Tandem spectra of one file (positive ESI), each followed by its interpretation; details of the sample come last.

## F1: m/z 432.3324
(91.054, 39) / (93.070, 48) <C7H9+> / (95.086, 61) <C7H11+> / (99.044, 46) <C5H7O2+> / (107.086, 160) <C8H11+> / (109.065, 43) <C7H9O+> / (111.044, 71) <C6H7O2+> / (115.039, 34) / (119.086, 999) <C9H11+> / (121.101, 38) / (123.081, 41) <C8H11O+> / (129.055, 97) <C6H9O3+> / (129.070, 43) <C10H9+> / (133.102, 67) <C10H13+> / (135.081, 350) <C9H11O+> / (135.117, 35) / (137.096, 35) / (145.101, 36) / (147.065, 64) <C6H11O4+> / (149.096, 39) / (159.117, 83) <C12H15+> / (167.107, 66) <C10H15O2+> / (173.133, 43) <C13H17+> / (175.148, 72) <C13H19+> / (199.148, 41) <C15H19+> / (201.112, 98) <C10H17O4+> / (217.159, 54) <C15H21O+> / (235.170, 75) <C15H23O2+>
Ion formula probably C23H46NO6+. The call may need more than this one scan. (p = 0.62). RT = 9.9 min

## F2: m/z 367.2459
(81.070, 24) <C6H9+> / (93.070, 16) <C7H9+> / (95.049, 12) <C6H7O+> / (95.086, 24) <C7H11+> / (107.086, 20) <C8H11+> / (109.065, 30) <C7H9O+> / (109.101, 25) <C8H13+> / (111.081, 17) <C7H11O+> / (119.086, 13) <C9H11+> / (121.101, 28) <C9H13+> / (123.081, 16) <C8H11O+> / (125.096, 12) <C8H13O+> / (133.102, 12) <C10H13+> / (135.081, 12) <C9H11O+> / (135.117, 14) <C10H15+> / (137.097, 13) <C9H13O+> / (147.081, 13) <C10H11O+> / (149.024, 12) / (149.096, 13) <C10H13O+> / (149.133, 11) <C11H17+> / (159.117, 11) <C12H15+> / (183.187, 12) / (243.210, 14) <C18H27+> / (331.226, 24) / (331.318, 13) / (349.255, 14) / (349.323, 15) / (367.247, 999) <C19H36NaO5+ (precursor)>
Ion formula probably C19H36NaO5+. This scan alone may not settle the call. (p = 0.66). RT = 10.0 min

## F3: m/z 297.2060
(81.070, 392) <C6H9+> / (83.086, 187) <C6H11+> / (93.070, 329) <C7H9+> / (95.086, 501) <C7H11+> / (99.081, 349) <C6H11O+> / (107.085, 403) <C8H11+> / (109.101, 319) <C8H13+> / (111.080, 196) <C7H11O+> / (121.065, 547) <C8H9O+> / (121.101, 304) <C9H13+> / (123.117, 244) <C9H15+> / (126.091, 186) / (133.101, 237) <C10H13+> / (135.117, 214) <C10H15+> / (145.102, 216) <C11H13+> / (147.117, 228) <C11H15+> / (151.112, 185) <C10H15O+> / (152.116, 207) / (187.149, 198) <C14H19+> / (215.143, 546) <C15H19O+> / (233.154, 495) <C15H21O2+> / (237.091, 999) / (237.127, 188) / (247.169, 182) <C16H23O2+> / (265.201, 714) / (279.141, 237) / (279.174, 210) / (279.230, 223)
Ion formula probably C17H29O4+. (p = 0.84). RT = 10.0 min

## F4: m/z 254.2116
(81.070, 181) <C6H9+> / (83.086, 177) <C6H11+> / (93.070, 224) <C7H9+> / (95.086, 331) <C7H11+> / (97.101, 134) <C7H13+> / (107.086, 150) <C8H11+> / (109.101, 349) <C8H13+> / (110.104, 150) / (121.101, 258) <C9H13+> / (122.104, 164) / (134.105, 111) / (135.117, 118) <C10H15+> / (144.138, 238) <C8H18NO+> / (161.133, 160) <C12H17+> / (162.136, 139) / (166.073, 111) / (180.089, 281) / (197.117, 118) / (198.121, 230) / (201.164, 144) <C15H21+> / (208.206, 243) <C14H26N+> / (218.198, 160) / (219.174, 175) <C15H23O+> / (226.217, 127) <C14H28NO+> / (236.205, 117) / (237.148, 587) / (237.186, 169) <C15H25O2+> / (254.213, 999) <C15H28NO2+ (precursor)>
The ion is C15H28NO2+. (p = 1.00). RT = 10.0 min

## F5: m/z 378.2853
(95.086, 75) <C7H11+> / (103.076, 44) <C5H11O2+> / (105.033, 23) / (149.060, 358) <C9H9O2+> / (151.076, 27) / (161.096, 52) <C11H13O+> / (185.117, 999) <C10H17O3+> / (261.170, 183) <C13H25O5+>
Ion formula probably C19H40NO6+. (p = 0.74). RT = 10.1 min

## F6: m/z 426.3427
(85.065, 156) <C5H9O+> / (85.101, 155) <C6H13+> / (89.060, 999) <C4H9O2+> / (93.070, 171) <C7H9+> / (95.049, 154) <C6H7O+> / (95.086, 190) <C7H11+> / (97.065, 109) <C6H9O+> / (99.044, 204) <C5H7O2+> / (105.070, 112) <C8H9+> / (107.086, 180) <C8H11+> / (109.065, 178) <C7H9O+> / (109.101, 146) <C8H13+> / (111.080, 122) <C7H11O+> / (119.085, 112) <C9H11+> / (121.101, 116) <C9H13+> / (123.080, 127) <C8H11O+> / (125.095, 120) <C8H13O+> / (133.086, 462) <C6H13O3+> / (139.076, 112) <C8H11O2+> / (149.060, 155) <C9H9O2+> / (149.096, 205) <C10H13O+> / (155.107, 128) <C9H15O2+> / (163.075, 152) <C10H11O2+> / (167.107, 132) <C10H15O2+> / (177.112, 159) <C8H17O4+> / (223.133, 250) <C13H19O3+> / (283.174, 130) / (409.316, 275) <C21H45O7+>
Likely formula C21H44O7 ([M+NH4]+, ion C21H48NO7+). Likely class: Organooxygen compounds. This scan alone may not settle the call. (p = 0.91). RT = 10.1 min.
Ranked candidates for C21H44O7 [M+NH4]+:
- CCCCCCCCCOCCOCCOCCOCCOCCOCCO 16%
- other 84%

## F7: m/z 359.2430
(81.070, 373) <C6H9+> / (83.086, 640) <C6H11+> / (85.065, 357) <C5H9O+> / (93.070, 342) <C7H9+> / (95.086, 692) <C7H11+> / (97.101, 774) <C7H13+> / (105.070, 300) <C8H9+> / (107.086, 715) <C8H11+> / (109.101, 501) <C8H13+> / (111.044, 223) <C6H7O2+> / (111.080, 302) <C7H11O+> / (121.101, 322) <C9H13+> / (123.081, 260) <C8H11O+> / (125.096, 999) <C8H13O+> / (133.101, 301) <C10H13+> / (135.080, 369) <C9H11O+> / (137.096, 239) <C9H13O+> / (139.112, 332) <C9H15O+> / (143.070, 450) <C7H11O3+> / (145.101, 348) <C11H13+> / (147.117, 223) <C11H15+> / (149.096, 261) <C10H13O+> / (153.091, 461) <C9H13O2+> / (161.081, 337) <C7H13O4+> / (189.112, 393) <C9H17O4+> / (203.128, 919) <C10H19O4+> / (341.209, 356) / (341.249, 224)
Ion formula probably C19H35O6+. (p = 0.72). RT = 10.2 min

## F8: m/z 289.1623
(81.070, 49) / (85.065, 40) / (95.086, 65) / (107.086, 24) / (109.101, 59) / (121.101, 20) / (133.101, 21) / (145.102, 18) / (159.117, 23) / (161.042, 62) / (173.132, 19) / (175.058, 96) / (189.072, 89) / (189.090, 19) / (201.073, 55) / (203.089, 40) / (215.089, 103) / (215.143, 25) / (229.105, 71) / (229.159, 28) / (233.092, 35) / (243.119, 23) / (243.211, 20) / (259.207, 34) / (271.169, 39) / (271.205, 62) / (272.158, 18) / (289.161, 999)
Small ions: 173.132 C13H17+, 159.117 C12H15+, 145.102 C11H13+, 133.101 C10H13+, 121.101 C9H13+, 109.101 C8H13+, 107.086 C8H11+, 95.086 C7H11+, 85.065 C5H9O+, 81.070 C6H9+. No confident formula. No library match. RT = 10.3 min

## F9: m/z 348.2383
(81.070, 143) <C6H9+> / (83.049, 146) <C5H7O+> / (93.070, 67) <C7H9+> / (95.086, 124) <C7H11+> / (97.065, 166) <C6H9O+> / (97.101, 61) <C7H13+> / (101.060, 176) <C5H9O2+> / (109.101, 86) <C8H13+> / (111.044, 999) <C6H7O2+> / (115.075, 455) <C6H11O2+> / (117.055, 890) <C5H9O3+> / (121.101, 155) <C9H13+> / (123.117, 70) <C9H15+> / (129.055, 558) <C6H9O3+> / (139.112, 624) <C9H15O+> / (143.070, 630) <C7H11O3+> / (147.065, 175) <C6H11O4+> / (161.081, 763) <C7H13O4+> / (171.138, 435) <C10H19O2+> / (189.149, 48) <C10H21O3+> / (214.181, 54) <C12H24NO2+> / (267.159, 173) <C15H23O4+> / (281.175, 140) <C16H25O4+> / (285.168, 94) / (299.185, 133) <C16H27O5+> / (313.219, 96) / (317.196, 318) <C16H29O6+> / (331.233, 304)
Ion formula probably C17H34NO6+. (p = 0.67). RT = 10.3 min

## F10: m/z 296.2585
(79.054, 104) <C6H7+> / (81.070, 326) <C6H9+> / (83.086, 177) <C6H11+> / (93.070, 153) <C7H9+> / (95.086, 277) <C7H11+> / (97.101, 643) <C7H13+> / (107.086, 366) <C8H11+> / (109.101, 292) <C8H13+> / (119.086, 69) <C9H11+> / (121.101, 115) <C9H13+> / (123.117, 136) <C9H15+> / (125.096, 957) <C8H13O+> / (127.112, 301) <C8H15O+> / (135.080, 276) <C9H11O+> / (135.117, 205) <C10H15+> / (139.112, 73) <C9H15O+> / (149.133, 62) <C11H17+> / (153.091, 241) <C9H13O2+> / (153.127, 65) <C10H17O+> / (157.122, 85) <C9H17O2+> / (161.096, 241) <C11H13O+> / (169.122, 148) <C10H17O2+> / (185.117, 81) / (203.128, 999) / (243.211, 75) <C18H27+> / (261.221, 188) <C18H29O+> / (279.232, 502) <C18H31O2+> / (296.259, 132) <C18H34NO2+ (precursor)>
The ion is C18H34NO2+. (p = 0.97). RT = 10.3 min

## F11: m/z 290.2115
(81.070, 42) <C6H9+> / (85.065, 96) <C5H9O+> / (95.086, 78) <C7H11+> / (98.097, 302) <C6H12N+> / (109.101, 61) <C8H13+> / (114.091, 653) <C6H12NO+> / (126.091, 999) <C7H12NO+> / (145.102, 32) / (162.045, 33) / (175.058, 30) / (176.061, 41) / (177.091, 61) <C11H13O2+> / (177.127, 449) <C12H17O+> / (190.077, 42) / (190.094, 35) / (202.076, 32) / (211.205, 47) / (212.150, 31) / (216.093, 82) / (230.108, 82) / (230.161, 41) / (242.247, 31) / (245.193, 59) / (260.209, 31) / (272.172, 79) / (272.207, 130) / (273.185, 37) / (290.213, 541) <C18H28NO2+ (precursor)>
Ion formula probably C18H28NO2+. (p = 0.82). RT = 10.3 min

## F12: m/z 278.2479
(79.054, 126) <C6H7+> / (81.070, 897) <C6H9+> / (83.086, 119) <C6H11+> / (93.070, 315) <C7H9+> / (95.086, 999) <C7H11+> / (107.086, 356) <C8H11+> / (109.101, 553) <C8H13+> / (119.085, 176) <C9H11+> / (121.101, 407) <C9H13+> / (123.117, 302) <C9H15+> / (131.085, 187) <C10H11+> / (133.101, 127) <C10H13+> / (135.117, 307) <C10H15+> / (137.132, 163) <C10H17+> / (143.107, 302) / (145.101, 143) <C11H13+> / (147.117, 216) <C11H15+> / (149.133, 220) <C11H17+> / (151.148, 120) <C11H19+> / (159.117, 195) / (161.133, 169) <C12H17+> / (163.148, 301) <C12H19+> / (173.132, 224) / (177.164, 184) <C13H21+> / (187.148, 138) / (243.211, 479) <C18H27+> / (261.221, 797) <C18H29O+> / (278.248, 317) <C18H32NO+ (precursor)>
Probably FA 18:3 amide, C18H31NO, as [M+H]+. (p = 0.75). RT = 10.4 min

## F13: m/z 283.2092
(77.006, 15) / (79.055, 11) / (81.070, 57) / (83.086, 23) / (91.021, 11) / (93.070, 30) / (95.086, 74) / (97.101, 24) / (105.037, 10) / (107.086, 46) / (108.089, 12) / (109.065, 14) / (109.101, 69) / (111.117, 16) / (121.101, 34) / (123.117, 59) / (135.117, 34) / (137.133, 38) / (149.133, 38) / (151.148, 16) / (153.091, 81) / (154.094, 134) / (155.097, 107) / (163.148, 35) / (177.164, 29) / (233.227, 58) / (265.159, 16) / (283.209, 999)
Small ions: 163.148 C12H19+, 151.148 C11H19+, 149.133 C11H17+, 137.133 C10H17+, 135.117 C10H15+, 123.117 C9H15+, 121.101 C9H13+, 111.117 C8H15+, 109.101 C8H13+, 109.065 C7H9O+, 107.086 C8H11+, 97.101 C7H13+, 95.086 C7H11+, 93.070 C7H9+, 83.086 C6H11+, 81.070 C6H9+, 79.055 C6H7+. No confident formula. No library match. RT = 10.5 min

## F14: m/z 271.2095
(77.006, 39) <C2H5OS+> / (81.070, 93) <C6H9+> / (83.086, 71) <C6H11+> / (91.021, 21) <C3H7OS+> / (93.070, 20) <C7H9+> / (95.086, 125) <C7H11+> / (97.101, 71) <C7H13+> / (109.101, 117) <C8H13+> / (111.117, 42) <C8H15+> / (123.117, 54) <C9H15+> / (133.068, 29) <C6H13OS+> / (133.101, 19) <C10H13+> / (135.117, 19) <C10H15+> / (137.133, 31) <C10H17+> / (147.084, 29) <C7H15OS+> / (151.148, 30) <C11H19+> / (155.086, 21) / (157.102, 18) / (169.102, 21) / (183.118, 21) / (197.133, 42) / (211.148, 51) / (215.145, 25) / (221.226, 32) <C16H29+> / (225.165, 18) / (253.123, 52) / (253.159, 45) / (271.209, 999) <C16H31OS+ (precursor)>
Likely formula C16H30OS ([M+H]+, ion C16H31OS+). (p = 0.83). RT = 10.6 min

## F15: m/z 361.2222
(81.070, 71) <C6H9+> / (85.065, 39) / (91.054, 37) / (93.070, 38) / (95.086, 82) <C7H11+> / (105.034, 54) <C7H5O+> / (105.070, 89) <C8H9+> / (106.074, 35) / (107.086, 54) <C8H11+> / (109.101, 62) <C8H13+> / (119.086, 40) <C9H11+> / (121.102, 39) / (129.018, 999) <C5H5O4+> / (131.086, 47) <C10H11+> / (133.101, 384) <C10H13+> / (134.105, 288) / (139.003, 47) / (149.060, 135) <C9H9O2+> / (150.064, 96) / (157.013, 59) <C6H5O5+> / (159.118, 37) / (163.075, 34) / (175.112, 41) <C12H15O+> / (185.081, 407) <C9H13O4+> / (206.118, 46) / (207.120, 61) / (343.263, 38) / (344.235, 63)
[M+H]+ of C18H32O7, probably Tributyl citrate, CCCCOC(=O)CC(O)(CC(=O)OCCCC)C(=O)OCCCC. (p = 0.76). RT = 10.6 min.
Ranked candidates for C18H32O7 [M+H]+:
- Tributyl citrate, CCCCOC(=O)CC(O)(CC(=O)OCCCC)C(=O)OCCCC 76%
- tris(2-methylpropyl) 2-hydroxypropane-1,2,3-tricarboxylate, CC(C)COC(=O)CC(O)(CC(=O)OCC(C)C)C(=O)OCC(C)C 6%
- CCCCOC(=O)CC(O)(CC(=O)OCC(C)C)C(=O)OCCCC 4%
- other 14%

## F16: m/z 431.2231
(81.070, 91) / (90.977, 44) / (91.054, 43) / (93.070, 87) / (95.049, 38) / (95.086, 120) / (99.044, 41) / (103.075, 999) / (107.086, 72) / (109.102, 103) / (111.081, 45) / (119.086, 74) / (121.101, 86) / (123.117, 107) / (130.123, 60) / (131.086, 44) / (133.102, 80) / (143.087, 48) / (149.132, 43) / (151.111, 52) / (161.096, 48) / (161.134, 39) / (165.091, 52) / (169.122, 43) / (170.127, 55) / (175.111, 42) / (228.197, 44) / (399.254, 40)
Small ions: 133.102 C10H13+, 130.123 C7H16NO+, 123.117 C9H15+, 121.101 C9H13+, 119.086 C9H11+, 109.102 C8H13+, 107.086 C8H11+, 103.075 C5H11O2+, 95.086 C7H11+, 93.070 C7H9+, 81.070 C6H9+. No confident formula. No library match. RT = 10.7 min

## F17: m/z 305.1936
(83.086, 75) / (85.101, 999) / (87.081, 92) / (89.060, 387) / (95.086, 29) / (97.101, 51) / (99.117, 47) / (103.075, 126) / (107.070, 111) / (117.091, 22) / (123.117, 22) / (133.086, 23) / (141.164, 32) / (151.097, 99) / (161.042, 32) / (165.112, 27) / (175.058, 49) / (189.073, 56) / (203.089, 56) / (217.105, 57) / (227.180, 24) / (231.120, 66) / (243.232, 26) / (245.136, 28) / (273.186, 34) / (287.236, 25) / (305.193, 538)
Small ions: 151.097 C6H15O4+, 107.070 C4H11O3+, 103.075 C5H11O2+, 97.101 C7H13+, 89.060 C4H9O2+, 87.081 C5H11O+, 85.101 C6H13+, 83.086 C6H11+. Possible markers: 89.060 (polyethylene glycol unit). No confident formula. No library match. RT = 10.7 min

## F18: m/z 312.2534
(81.070, 30) / (89.060, 45) / (95.086, 39) / (105.070, 58) <C8H9+> / (107.070, 45) <C4H11O3+> / (109.101, 36) / (133.101, 999) <C10H13+> / (163.133, 117) <C8H19O3+> / (239.150, 61) / (270.191, 21) / (271.209, 52) / (280.141, 54) / (294.191, 21)
Likely formula C18H30O3 ([M+NH4]+, ion C18H34NO3+). (p = 0.87). RT = 10.7 min

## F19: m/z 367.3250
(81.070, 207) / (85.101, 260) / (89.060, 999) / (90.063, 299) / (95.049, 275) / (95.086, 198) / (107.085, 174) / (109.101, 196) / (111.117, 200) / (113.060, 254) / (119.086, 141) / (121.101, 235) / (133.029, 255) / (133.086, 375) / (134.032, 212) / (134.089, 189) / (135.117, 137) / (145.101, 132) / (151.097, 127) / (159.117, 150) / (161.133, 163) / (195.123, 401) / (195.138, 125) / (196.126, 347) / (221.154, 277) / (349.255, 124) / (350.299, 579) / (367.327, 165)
Likely formula C19H40O5 ([M+NH4]+, ion C19H44NO5+). The selected precursor is its M+1 isotope peak. (p = 0.73). RT = 10.8 min

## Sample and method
Source given for the study: environmental samples
Acquired on: Q Exactive
This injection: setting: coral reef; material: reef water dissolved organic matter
Data set: Moorea2021 Diel PearlJam Recharge
Repository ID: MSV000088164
